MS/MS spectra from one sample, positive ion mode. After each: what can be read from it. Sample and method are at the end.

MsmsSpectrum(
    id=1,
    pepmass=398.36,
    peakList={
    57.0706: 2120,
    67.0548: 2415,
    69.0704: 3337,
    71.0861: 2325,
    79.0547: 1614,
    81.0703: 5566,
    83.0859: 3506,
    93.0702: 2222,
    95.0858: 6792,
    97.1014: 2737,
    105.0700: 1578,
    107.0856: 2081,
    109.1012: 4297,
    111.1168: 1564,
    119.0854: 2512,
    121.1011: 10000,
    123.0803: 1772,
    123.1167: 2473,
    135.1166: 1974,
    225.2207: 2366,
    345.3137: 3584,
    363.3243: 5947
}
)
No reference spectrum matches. No formula scored well. Fragments with one fitting formula: 135.1166 C10H15+, 123.1167 C9H15+, 123.0803 C8H11O+, 119.0854 C9H11+, 111.1168 C8H15+, 109.1012 C8H13+, 107.0856 C8H11+, 105.0700 C8H9+, 97.1014 C7H13+, 95.0858 C7H11+, 93.0702 C7H9+. Eluted at 3603 s.

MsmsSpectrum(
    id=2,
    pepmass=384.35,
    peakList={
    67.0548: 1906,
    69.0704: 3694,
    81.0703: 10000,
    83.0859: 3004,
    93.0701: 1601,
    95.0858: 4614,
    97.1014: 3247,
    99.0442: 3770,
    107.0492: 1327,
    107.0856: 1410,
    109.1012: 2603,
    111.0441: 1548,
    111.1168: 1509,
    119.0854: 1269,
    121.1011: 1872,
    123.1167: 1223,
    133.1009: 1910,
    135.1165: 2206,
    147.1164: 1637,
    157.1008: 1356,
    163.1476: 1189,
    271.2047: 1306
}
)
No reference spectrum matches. No formula scored well. Fragments with one fitting formula: 163.1476 C12H19+, 157.1008 C12H13+, 147.1164 C11H15+, 135.1165 C10H15+, 133.1009 C10H13+, 123.1167 C9H15+, 119.0854 C9H11+, 111.1168 C8H15+, 111.0441 C6H7O2+, 109.1012 C8H13+, 107.0856 C8H11+, 107.0492 C7H7O+, 99.0442 C5H7O2+, 97.1014 C7H13+, 95.0858 C7H11+, 93.0701 C7H9+. Eluted at 3609 s.

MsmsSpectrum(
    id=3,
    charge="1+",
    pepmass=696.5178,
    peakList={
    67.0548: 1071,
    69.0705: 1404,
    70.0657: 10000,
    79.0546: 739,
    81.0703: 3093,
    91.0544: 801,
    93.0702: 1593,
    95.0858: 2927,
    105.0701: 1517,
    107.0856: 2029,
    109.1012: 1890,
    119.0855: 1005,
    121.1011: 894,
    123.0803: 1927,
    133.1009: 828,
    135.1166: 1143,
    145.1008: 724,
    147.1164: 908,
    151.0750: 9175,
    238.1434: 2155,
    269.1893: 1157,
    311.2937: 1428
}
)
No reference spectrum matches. No formula scored well. Fragments with one fitting formula: 147.1164 C11H15+, 145.1008 C11H13+, 135.1166 C10H15+, 133.1009 C10H13+, 123.0803 C8H11O+, 119.0855 C9H11+, 109.1012 C8H13+, 107.0856 C8H11+, 105.0701 C8H9+, 95.0858 C7H11+, 93.0702 C7H9+, 91.0544 C7H7+. Eluted at 3602 s.

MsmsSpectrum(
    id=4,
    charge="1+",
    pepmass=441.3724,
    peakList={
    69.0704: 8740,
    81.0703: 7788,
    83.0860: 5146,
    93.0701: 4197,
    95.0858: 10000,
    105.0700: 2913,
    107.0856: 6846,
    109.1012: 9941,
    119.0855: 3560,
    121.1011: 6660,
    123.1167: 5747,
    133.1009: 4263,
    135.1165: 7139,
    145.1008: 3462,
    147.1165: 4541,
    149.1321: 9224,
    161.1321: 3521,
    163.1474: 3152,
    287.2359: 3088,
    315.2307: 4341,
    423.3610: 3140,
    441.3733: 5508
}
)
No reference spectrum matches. No formula scored well. Fragments with one fitting formula: 163.1474 C12H19+, 161.1321 C12H17+, 149.1321 C11H17+, 147.1165 C11H15+, 145.1008 C11H13+, 135.1165 C10H15+, 133.1009 C10H13+, 123.1167 C9H15+, 119.0855 C9H11+, 109.1012 C8H13+, 107.0856 C8H11+, 105.0700 C8H9+, 95.0858 C7H11+, 93.0701 C7H9+. Eluted at 3606 s.

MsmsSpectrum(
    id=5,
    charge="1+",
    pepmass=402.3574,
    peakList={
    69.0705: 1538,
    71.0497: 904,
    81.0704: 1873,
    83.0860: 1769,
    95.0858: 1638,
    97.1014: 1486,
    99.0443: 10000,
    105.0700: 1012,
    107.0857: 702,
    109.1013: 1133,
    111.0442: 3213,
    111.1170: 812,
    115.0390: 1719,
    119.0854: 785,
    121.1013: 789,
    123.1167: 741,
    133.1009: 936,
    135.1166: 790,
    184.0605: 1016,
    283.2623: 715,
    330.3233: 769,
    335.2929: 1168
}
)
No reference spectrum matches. No formula scored well. Fragments with one fitting formula: 135.1166 C10H15+, 133.1009 C10H13+, 123.1167 C9H15+, 119.0854 C9H11+, 115.0390 C5H7O3+, 111.1170 C8H15+, 111.0442 C6H7O2+, 109.1013 C8H13+, 107.0857 C8H11+, 105.0700 C8H9+, 99.0443 C5H7O2+, 97.1014 C7H13+, 95.0858 C7H11+. Eluted at 3610 s.

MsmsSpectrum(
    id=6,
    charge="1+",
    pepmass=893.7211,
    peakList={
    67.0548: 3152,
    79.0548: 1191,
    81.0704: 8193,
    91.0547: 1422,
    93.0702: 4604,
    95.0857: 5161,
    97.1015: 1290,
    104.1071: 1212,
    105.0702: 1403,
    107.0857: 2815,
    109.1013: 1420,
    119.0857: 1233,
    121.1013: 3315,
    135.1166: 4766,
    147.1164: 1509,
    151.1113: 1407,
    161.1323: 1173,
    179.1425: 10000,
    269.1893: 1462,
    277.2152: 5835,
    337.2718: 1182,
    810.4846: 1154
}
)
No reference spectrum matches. No formula scored well. Fragments with one fitting formula: 161.1323 C12H17+, 151.1113 C10H15O+, 147.1164 C11H15+, 135.1166 C10H15+, 119.0857 C9H11+, 109.1013 C8H13+, 107.0857 C8H11+, 105.0702 C8H9+, 104.1071 C5H14NO+, 97.1015 C7H13+, 95.0857 C7H11+, 93.0702 C7H9+. Eluted at 3609 s.

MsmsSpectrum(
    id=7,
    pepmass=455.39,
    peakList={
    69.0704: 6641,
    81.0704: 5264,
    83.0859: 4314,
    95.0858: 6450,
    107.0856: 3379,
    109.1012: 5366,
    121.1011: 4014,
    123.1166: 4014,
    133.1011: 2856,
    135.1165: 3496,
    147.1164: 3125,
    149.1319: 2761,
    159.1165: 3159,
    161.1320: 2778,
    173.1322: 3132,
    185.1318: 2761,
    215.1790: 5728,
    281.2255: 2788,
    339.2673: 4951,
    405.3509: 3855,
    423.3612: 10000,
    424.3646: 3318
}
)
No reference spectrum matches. No formula scored well. Fragments with one fitting formula: 173.1322 C13H17+, 161.1320 C12H17+, 159.1165 C12H15+, 149.1319 C11H17+, 147.1164 C11H15+, 135.1165 C10H15+, 133.1011 C10H13+, 123.1166 C9H15+, 109.1012 C8H13+, 107.0856 C8H11+, 95.0858 C7H11+. Eluted at 3604 s.

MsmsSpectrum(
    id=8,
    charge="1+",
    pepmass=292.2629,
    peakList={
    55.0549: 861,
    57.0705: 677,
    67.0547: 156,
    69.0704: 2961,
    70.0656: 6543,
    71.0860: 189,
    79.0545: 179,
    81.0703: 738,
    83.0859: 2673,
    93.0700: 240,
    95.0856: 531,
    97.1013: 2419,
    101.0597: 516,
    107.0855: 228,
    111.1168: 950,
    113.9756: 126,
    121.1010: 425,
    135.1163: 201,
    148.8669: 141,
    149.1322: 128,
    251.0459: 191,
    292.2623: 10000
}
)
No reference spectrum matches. No formula scored well. Fragments with one fitting formula: 111.1168 C8H15+, 97.1013 C7H13+, 95.0856 C7H11+. Eluted at 3606 s.

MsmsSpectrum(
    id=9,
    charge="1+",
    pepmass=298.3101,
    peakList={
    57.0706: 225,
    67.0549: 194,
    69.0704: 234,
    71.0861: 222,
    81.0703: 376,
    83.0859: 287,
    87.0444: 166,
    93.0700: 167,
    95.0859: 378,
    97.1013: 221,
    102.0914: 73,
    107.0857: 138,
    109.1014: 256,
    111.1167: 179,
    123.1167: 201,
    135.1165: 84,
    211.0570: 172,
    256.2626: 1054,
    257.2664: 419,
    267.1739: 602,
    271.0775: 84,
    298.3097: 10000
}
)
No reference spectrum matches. No formula scored well. Fragments with one fitting formula: 111.1167 C8H15+, 102.0914 C5H12NO+, 97.1013 C7H13+, 93.0700 C7H9+, 87.0444 C4H7O2+. Eluted at 3608 s.

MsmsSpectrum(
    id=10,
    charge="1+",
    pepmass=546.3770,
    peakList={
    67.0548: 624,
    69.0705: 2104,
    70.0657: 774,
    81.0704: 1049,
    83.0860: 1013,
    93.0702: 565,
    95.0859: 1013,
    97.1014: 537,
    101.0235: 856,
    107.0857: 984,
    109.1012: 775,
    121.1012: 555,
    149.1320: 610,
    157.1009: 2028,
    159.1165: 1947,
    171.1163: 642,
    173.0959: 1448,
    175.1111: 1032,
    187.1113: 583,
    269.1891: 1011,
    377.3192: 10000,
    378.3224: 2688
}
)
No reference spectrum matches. No formula scored well. Fragments with one fitting formula: 171.1163 C13H15+, 159.1165 C12H15+, 157.1009 C12H13+, 149.1320 C11H17+, 109.1012 C8H13+, 107.0857 C8H11+, 101.0235 C4H5O3+, 97.1014 C7H13+, 93.0702 C7H9+. Eluted at 3602 s.

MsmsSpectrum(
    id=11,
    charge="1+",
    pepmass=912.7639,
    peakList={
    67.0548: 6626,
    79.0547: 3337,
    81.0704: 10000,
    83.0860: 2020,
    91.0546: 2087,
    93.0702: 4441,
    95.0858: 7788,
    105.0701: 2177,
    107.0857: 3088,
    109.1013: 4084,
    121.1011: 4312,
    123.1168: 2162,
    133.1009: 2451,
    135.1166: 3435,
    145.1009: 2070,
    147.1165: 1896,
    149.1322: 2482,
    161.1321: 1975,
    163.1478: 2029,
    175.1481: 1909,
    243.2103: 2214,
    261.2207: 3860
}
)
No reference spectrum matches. No formula scored well. Fragments with one fitting formula: 163.1478 C12H19+, 161.1321 C12H17+, 149.1322 C11H17+, 147.1165 C11H15+, 145.1009 C11H13+, 135.1166 C10H15+, 133.1009 C10H13+, 123.1168 C9H15+, 109.1013 C8H13+, 107.0857 C8H11+, 105.0701 C8H9+, 95.0858 C7H11+, 93.0702 C7H9+. Eluted at 3605 s.

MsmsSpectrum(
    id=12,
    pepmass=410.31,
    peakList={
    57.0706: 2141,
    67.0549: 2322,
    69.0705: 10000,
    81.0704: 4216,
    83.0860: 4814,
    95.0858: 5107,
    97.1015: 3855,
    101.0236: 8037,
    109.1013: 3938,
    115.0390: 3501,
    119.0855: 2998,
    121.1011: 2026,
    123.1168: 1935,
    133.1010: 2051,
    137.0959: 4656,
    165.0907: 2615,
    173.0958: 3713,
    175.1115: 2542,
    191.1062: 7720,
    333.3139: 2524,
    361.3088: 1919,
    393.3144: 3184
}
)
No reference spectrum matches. No formula scored well. Fragments with one fitting formula: 165.0907 C10H13O2+, 137.0959 C9H13O+, 133.1010 C10H13+, 123.1168 C9H15+, 119.0855 C9H11+, 115.0390 C5H7O3+, 109.1013 C8H13+, 101.0236 C4H5O3+, 97.1015 C7H13+, 95.0858 C7H11+. Eluted at 3604 s.

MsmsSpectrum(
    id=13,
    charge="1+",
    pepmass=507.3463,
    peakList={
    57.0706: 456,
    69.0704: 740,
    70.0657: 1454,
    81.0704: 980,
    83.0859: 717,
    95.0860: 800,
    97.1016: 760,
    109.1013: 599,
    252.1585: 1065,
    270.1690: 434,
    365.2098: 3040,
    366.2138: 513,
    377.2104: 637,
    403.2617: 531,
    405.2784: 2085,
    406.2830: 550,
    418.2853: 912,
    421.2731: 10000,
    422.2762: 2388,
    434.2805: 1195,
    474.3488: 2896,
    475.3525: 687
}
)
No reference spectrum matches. No formula scored well. Fragments with one fitting formula: 109.1013 C8H13+. Eluted at 3609 s.

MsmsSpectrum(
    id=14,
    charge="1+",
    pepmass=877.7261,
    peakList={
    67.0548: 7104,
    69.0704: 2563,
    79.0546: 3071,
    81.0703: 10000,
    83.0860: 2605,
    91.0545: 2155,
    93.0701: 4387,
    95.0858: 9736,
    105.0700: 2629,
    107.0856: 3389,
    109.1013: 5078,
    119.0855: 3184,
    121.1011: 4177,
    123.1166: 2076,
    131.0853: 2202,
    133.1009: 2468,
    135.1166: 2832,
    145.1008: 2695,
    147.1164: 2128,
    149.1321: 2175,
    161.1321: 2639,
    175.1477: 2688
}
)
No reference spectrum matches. No formula scored well. Fragments with one fitting formula: 161.1321 C12H17+, 149.1321 C11H17+, 147.1164 C11H15+, 145.1008 C11H13+, 135.1166 C10H15+, 133.1009 C10H13+, 131.0853 C10H11+, 123.1166 C9H15+, 119.0855 C9H11+, 109.1013 C8H13+, 107.0856 C8H11+, 105.0700 C8H9+, 95.0858 C7H11+, 93.0701 C7H9+, 91.0545 C7H7+. Commonly read as 91.0545 (benzyl or tropylium), though other structures fit. Eluted at 3607 s.

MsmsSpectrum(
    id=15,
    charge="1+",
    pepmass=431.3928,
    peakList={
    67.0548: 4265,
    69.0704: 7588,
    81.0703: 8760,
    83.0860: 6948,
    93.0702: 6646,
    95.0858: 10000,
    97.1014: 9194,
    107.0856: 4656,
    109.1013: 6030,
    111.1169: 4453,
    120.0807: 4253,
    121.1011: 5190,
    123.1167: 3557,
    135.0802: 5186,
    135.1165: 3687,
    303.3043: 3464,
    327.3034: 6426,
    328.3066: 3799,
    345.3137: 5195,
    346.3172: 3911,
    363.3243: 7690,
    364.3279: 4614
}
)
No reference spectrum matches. No formula scored well. Fragments with one fitting formula: 135.1165 C10H15+, 135.0802 C9H11O+, 123.1167 C9H15+, 120.0807 C8H10N+, 111.1169 C8H15+, 109.1013 C8H13+, 107.0856 C8H11+, 97.1014 C7H13+, 95.0858 C7H11+, 93.0702 C7H9+. Commonly read as 120.0807 (phenylalanine immonium), though other structures fit. Eluted at 3608 s.

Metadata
Sample origin: Aspergillus wentii
MS platform: Q Exactive
Dataset: FAC-MS A terreus
Keywords: FAC-MS
